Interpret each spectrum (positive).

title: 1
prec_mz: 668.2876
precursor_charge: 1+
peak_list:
  85.0289: 47  # C4H5O2+
  97.0287: 13  # C5H5O2+
  99.0443: 5  # C5H7O2+
  103.0393: 56  # C4H7O3+
  109.0287: 11  # C6H5O2+
  127.0391: 94  # C6H7O3+
  145.0495: 100  # C6H9O4+
  163.0600: 76  # C6H11O5+
  187.0604: 6  # C8H11O5+
  205.0704: 9  # C8H13O6+
  223.1475: 19  # C17H19+
  237.1633: 9  # C18H21+
  269.1243: 3
  269.1534: 62  # C18H21O2+
  271.0804: 16  # C12H15O7+
  281.1536: 12  # C19H21O2+
  289.0904: 10
  299.1640: 12  # C19H23O3+
  307.1017: 19  # C12H19O9+
  309.1489: 9  # C20H21O3+
  327.1590: 9  # C20H23O4+
  345.1692: 44  # C20H25O5+
ID: Tentative composition C30H47NNaO14+. Another ion of the same compound would help confirm this. (p = 0.58). RT 328 s.

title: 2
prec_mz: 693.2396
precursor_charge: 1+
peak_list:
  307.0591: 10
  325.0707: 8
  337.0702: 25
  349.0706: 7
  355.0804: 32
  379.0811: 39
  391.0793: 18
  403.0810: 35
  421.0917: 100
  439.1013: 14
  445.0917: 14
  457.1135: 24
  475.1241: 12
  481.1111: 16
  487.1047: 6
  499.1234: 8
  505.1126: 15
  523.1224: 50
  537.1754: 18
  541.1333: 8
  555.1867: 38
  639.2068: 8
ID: Candidate ion formulas, none certain: C34H37N4O12+ 0.09. RT 329 s.

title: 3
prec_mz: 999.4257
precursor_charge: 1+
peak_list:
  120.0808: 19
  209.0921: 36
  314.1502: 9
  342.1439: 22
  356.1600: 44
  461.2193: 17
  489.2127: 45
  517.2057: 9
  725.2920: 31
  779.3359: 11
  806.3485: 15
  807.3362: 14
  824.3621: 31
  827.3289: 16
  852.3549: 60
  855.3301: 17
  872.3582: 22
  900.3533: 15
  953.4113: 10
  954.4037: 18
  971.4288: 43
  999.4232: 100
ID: Precursor loses CH3NO to 954.4037. Small ions: 120.0808 C8H10N+. Commonly read as 120.0808 (phenylalanine immonium), though other structures fit. RT 330 s.

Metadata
Sample origin: Baptisia tinctoria
Instrument: Orbitrap Fusion
Material: flower
Setting: botanical garden, adult live plants
Study: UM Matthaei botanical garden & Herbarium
Keywords: Plant peptides
